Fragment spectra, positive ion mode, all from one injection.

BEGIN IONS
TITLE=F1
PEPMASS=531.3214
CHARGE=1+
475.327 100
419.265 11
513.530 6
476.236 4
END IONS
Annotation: Best ion formula, uncertain: C34H39N6+. A better scan would help confirm this. Some main peaks are unassigned, so the spectrum may be mixed. Retention 32.5 min.

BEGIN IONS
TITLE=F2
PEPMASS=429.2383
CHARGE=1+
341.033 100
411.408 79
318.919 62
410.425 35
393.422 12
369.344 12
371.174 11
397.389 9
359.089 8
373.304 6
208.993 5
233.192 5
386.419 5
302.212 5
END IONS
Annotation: Likely siloxane background ion. A better scan would help confirm this. Retention 32.1 min.

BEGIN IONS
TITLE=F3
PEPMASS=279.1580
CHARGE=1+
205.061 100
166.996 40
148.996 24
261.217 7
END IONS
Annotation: Composition C16H23O4+; not identified further. A better scan would help confirm this. Some main peaks are unassigned, so the spectrum may be mixed. Retention 32.6 min.

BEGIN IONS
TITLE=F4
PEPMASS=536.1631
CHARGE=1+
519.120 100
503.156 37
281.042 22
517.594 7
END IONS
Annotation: Likely siloxane background ion. A better scan would help confirm this. Retention 32.6 min.

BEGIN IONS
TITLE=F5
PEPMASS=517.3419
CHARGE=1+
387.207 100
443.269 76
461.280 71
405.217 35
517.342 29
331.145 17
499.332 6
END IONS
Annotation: Losses from the precursor: C4H8 to 461.280. Candidate ion formulas, none certain: C31H50O4P+, score 0.55. If right, neutral C31H49O4P, [M+H]+. If C31H50O4P+: fragment formulas: 499.332 C31H48O3P+, 461.280 C27H42O4P+, 443.269 C27H40O3P+, 405.217 C23H34O4P+, 387.207 C23H32O3P+, 331.145 C19H24O3P+. Retention 32.5 min.

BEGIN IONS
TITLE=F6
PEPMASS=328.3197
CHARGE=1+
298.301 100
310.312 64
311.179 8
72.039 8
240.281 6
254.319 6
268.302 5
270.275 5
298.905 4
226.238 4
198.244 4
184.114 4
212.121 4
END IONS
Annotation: Best ion formula, uncertain: C20H42NO2+. Retention 32.6 min.

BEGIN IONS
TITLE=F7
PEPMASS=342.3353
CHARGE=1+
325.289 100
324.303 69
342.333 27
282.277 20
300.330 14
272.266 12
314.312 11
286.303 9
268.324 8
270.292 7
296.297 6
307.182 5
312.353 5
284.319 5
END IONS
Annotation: Best ion formula, uncertain: C21H44NO2+. Some main peaks are unassigned, so the spectrum may be mixed. Retention 32.6 min.

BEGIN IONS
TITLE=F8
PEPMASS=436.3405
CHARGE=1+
116.053 100
152.070 48 C8H10NO2+
268.299 40 C18H38N+
149.023 25 C8H5O3+
168.138 24 C10H18NO+
98.984 19
97.102 9 C7H13+
151.111 8 C10H15O+
110.097 6
95.085 6 C7H11+
333.146 6
123.116 6 C9H15+
184.060 5 C8H10NO4+
386.417 5
END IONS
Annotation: Best ion formula, uncertain: C26H46NO4+. Retention 32.1 min.

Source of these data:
Organism or sample type: Homo sapiens
Instrument: LTQ Orbitrap Velos
Sample: treatment: icMERS-CoV infection; time: 0 h; material: primary lung fibroblasts; method: lipidomics LC-MS/MS, HSST3 column, positive mode
Project: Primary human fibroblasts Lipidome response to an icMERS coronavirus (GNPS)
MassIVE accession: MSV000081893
